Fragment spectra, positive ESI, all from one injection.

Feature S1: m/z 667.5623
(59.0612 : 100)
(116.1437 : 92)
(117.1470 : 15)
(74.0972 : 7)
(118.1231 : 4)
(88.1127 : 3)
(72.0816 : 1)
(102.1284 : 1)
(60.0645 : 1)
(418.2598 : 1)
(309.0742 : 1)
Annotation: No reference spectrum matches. Ranked ion formulas (unconfirmed): C39H75N2O6+ 0.26. Low-mass fragments fit 116.1437 C7H18N+, 74.0972 C4H12N+, 59.0612 C2H7N2+. Retention 5.1 min.

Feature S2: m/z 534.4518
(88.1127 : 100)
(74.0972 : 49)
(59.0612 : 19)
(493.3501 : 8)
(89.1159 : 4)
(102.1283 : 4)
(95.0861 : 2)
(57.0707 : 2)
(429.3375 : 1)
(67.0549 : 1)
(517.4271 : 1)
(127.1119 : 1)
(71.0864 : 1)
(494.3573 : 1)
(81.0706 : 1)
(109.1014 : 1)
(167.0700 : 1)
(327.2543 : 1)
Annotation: Best ion formula, uncertain: C31H61NNaO4+. This ion alone may not settle the call. (p = 0.51). Retention 5.1 min.
Peak assignments: 74.0972 C4H12N+ | 88.1127 C5H14N+

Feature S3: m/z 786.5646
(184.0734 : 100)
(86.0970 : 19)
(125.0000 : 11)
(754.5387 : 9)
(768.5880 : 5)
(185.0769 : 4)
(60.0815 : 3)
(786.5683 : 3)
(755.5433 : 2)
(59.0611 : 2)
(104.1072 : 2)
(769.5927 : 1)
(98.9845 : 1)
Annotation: Best ion formula, uncertain: C43H81NO9P+. Retention 5.0 min.
Peak assignments: 86.0970 C5H12N+ | 125.0000 C2H6O4P+ | 754.5387 C42H77NO8P+ (loss of CH4O) | 786.5683 C43H81NO9P+ precursor

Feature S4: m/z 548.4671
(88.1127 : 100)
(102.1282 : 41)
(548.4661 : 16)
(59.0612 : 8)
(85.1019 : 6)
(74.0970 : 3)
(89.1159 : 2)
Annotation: Best ion formula, uncertain: C32H63NNaO4+. This ion alone may not settle the call. (p = 0.88). Retention 5.1 min.
Peak assignments: 85.1019 C6H13+ | 88.1127 C5H14N+ | 102.1282 C6H16N+ | 548.4661 C32H63NNaO4+ precursor

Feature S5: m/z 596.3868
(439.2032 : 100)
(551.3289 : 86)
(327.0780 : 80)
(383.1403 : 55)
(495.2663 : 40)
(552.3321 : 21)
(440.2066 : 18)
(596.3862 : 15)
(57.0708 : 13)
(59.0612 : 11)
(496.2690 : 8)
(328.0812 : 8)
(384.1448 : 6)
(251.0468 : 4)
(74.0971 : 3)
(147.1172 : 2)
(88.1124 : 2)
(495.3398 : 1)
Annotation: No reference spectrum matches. No confident formula. Neutral losses: C2H7N to 551.3289. Low-mass fragments fit 59.0612 C2H7N2+, 57.0708 C4H9+. Retention 5.1 min.

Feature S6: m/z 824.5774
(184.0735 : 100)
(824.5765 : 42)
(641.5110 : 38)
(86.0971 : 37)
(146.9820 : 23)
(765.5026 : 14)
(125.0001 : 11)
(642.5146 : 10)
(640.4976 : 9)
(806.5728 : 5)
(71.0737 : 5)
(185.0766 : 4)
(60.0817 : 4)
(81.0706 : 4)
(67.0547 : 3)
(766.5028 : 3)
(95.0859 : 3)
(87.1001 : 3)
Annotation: Probably PC 38:5;O, C46H82NO9P, as [M+H]+. A better scan would help confirm this. (p = 0.85). Retention 5.2 min.
Peak assignments: 86.0971 C5H12N+ | 125.0001 C2H6O4P+ | 806.5728 C46H81NO8P+ (loss of H2O) | 824.5765 C46H83NO9P+ precursor

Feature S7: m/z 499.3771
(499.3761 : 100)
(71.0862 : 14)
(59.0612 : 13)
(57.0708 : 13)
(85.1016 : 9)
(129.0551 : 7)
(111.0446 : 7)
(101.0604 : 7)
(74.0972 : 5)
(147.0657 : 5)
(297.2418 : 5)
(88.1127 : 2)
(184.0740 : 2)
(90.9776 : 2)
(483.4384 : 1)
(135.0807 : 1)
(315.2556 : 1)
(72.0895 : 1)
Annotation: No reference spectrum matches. No confident formula. Low-mass fragments fit 88.1127 C5H14N+, 85.1016 C6H13+, 74.0972 C4H12N+, 71.0862 C5H11+, 59.0612 C2H7N2+, 57.0708 C4H9+. Retention 4.9 min.

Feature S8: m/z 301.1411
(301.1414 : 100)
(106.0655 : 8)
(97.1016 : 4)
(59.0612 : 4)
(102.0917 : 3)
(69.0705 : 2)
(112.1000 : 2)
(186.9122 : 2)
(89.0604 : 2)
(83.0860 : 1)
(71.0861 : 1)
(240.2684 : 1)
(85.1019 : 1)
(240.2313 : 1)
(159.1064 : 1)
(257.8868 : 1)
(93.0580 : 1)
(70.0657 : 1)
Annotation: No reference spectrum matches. No confident formula. Low-mass fragments fit 106.0655 C7H8N+, 97.1016 C7H13+, 89.0604 C4H9O2+, 85.1019 C6H13+, 83.0860 C6H11+, 71.0861 C5H11+, 70.0657 C4H8N+, 69.0705 C5H9+, 59.0612 C2H7N2+. Often a marker: 89.0604 (polyethylene glycol unit); isomers are possible. Retention 5.1 min.

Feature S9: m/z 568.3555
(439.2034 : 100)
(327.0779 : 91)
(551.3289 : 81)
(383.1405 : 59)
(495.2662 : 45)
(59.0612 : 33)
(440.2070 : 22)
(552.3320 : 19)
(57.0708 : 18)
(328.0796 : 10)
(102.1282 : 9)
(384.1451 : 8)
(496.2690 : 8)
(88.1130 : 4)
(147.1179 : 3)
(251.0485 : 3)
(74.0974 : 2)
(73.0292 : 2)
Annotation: Likely formula C34H47O4P ([M+NH4]+, ion C34H51NO4P+). Likely class: Organic phosphoric acids and derivatives. (p = 0.89). Retention 5.1 min.
Peak assignments: 57.0708 C4H9+ | 327.0779 C18H16O4P+ | 383.1405 C22H24O4P+ (loss of C12H27N) | 439.2034 C26H32O4P+ (loss of C8H19N) | 495.2662 C30H40O4P+ (loss of C4H11N) | 551.3289 C34H48O4P+ (loss of NH3)
Chance of each structure for C34H47O4P [M+NH4]+: 44% bis(2,4-ditert-butylphenyl) phenyl phosphate, CC(C)(C)c1ccc(OP(=O)(Oc2ccccc2)Oc2ccc(C(C)(C)C)cc2C(C)(C)C)c(C(C)(C)C)c1 | 4% CC(C)(C)c1ccc(OP(=O)(Oc2ccc(C(C)(C)C)cc2)Oc2ccc(C(C)(C)C)cc2C(C)(C)C)cc1 (in silico) | 52% not listed

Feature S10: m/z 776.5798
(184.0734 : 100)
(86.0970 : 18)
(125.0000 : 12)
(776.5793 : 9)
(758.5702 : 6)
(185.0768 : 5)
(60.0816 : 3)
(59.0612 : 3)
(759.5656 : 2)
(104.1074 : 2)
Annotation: Likely formula C42H82NO9P ([M+H]+, ion C42H83NO9P+). Likely class: Glycerophospholipids. (p = 0.85). Retention 4.9 min.
Peak assignments: 86.0970 C5H12N+ | 125.0000 C2H6O4P+ | 758.5702 C42H81NO8P+ (loss of H2O) | 776.5793 C42H83NO9P+ precursor

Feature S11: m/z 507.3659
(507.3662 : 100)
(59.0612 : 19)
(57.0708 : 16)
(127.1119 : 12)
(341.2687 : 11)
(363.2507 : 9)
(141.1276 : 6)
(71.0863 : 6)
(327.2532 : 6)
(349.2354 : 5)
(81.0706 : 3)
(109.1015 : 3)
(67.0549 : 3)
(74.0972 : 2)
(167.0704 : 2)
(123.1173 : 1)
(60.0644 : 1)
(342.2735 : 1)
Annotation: Composition C28H52NaO6+; not identified further. Likely class: Glycerolipids. (p = 0.98). Retention 5.3 min.
Peak assignments: 57.0708 C4H9+ | 67.0549 C5H7+ | 71.0863 C5H11+ | 81.0706 C6H9+ | 109.1015 C8H13+ | 123.1173 C9H15+ | 127.1119 C8H15O+ | 141.1276 C9H17O+ | 167.0704 C9H11O3+ | 349.2354 C19H34NaO4+ (loss of C9H18O2) | 363.2507 C20H36NaO4+ (loss of C8H16O2) | 507.3662 C28H52NaO6+ precursor

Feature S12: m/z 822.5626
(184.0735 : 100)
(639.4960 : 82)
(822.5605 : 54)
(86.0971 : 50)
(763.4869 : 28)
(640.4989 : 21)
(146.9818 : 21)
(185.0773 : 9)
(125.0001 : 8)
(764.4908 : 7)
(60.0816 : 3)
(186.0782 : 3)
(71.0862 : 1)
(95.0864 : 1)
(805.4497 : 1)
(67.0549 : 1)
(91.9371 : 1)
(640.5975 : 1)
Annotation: Best ion formula, uncertain: C44H82NNaO9P+. Likely class: Glycerophospholipids. This ion alone may not settle the call. (p = 0.84). Retention 5.2 min.
Peak assignments: 86.0971 C5H12N+ | 146.9818 C2H5NaO4P+ | 763.4869 C41H73NaO9P+ (loss of C3H9N) | 822.5605 C44H82NNaO9P+ precursor

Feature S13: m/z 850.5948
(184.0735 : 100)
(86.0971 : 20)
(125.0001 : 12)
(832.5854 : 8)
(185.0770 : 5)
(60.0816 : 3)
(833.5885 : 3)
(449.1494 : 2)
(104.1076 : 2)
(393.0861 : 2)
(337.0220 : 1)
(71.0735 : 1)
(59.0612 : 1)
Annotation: A weak lead: PC 40:6;O, C48H84NO9P, [M+H]+. (p = 0.68). Retention 5.2 min.
Peak assignments: 86.0971 C5H12N+ | 125.0001 C2H6O4P+ | 832.5854 C48H83NO8P+ (loss of H2O)

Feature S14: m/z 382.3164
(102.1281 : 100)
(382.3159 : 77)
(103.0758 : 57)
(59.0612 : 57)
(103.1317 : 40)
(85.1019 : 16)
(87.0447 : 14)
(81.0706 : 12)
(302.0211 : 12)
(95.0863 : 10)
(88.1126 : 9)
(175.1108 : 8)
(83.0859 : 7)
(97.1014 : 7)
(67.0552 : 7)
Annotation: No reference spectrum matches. Ranked ion formulas (unconfirmed): C20H40N5O2+ 0.22. Low-mass fragments fit 102.1281 C6H16N+, 97.1014 C7H13+, 95.0863 C7H11+, 88.1126 C5H14N+, 87.0447 C4H7O2+, 85.1019 C6H13+, 83.0859 C6H11+, 81.0706 C6H9+, 67.0552 C5H7+, 59.0612 C2H7N2+. Retention 5.0 min.

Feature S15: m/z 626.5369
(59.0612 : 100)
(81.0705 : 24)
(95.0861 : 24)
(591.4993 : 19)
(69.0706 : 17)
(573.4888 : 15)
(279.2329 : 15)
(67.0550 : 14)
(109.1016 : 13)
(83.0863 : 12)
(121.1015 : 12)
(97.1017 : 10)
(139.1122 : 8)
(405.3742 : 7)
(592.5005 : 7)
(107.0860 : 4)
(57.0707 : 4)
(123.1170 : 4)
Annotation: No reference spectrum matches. No confident formula. Low-mass fragments fit 121.1015 C9H13+, 109.1016 C8H13+, 97.1017 C7H13+, 95.0861 C7H11+, 83.0863 C6H11+, 81.0705 C6H9+, 69.0706 C5H9+, 67.0550 C5H7+, 59.0612 C2H7N2+. Retention 5.0 min.

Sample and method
Organism or sample type: Homo sapiens
Preparation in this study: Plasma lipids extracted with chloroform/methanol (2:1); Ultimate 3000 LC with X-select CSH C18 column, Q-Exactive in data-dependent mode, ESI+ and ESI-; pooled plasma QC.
Sample metadata: material: plasma; extract: chloroform/methanol (2:1)
Project: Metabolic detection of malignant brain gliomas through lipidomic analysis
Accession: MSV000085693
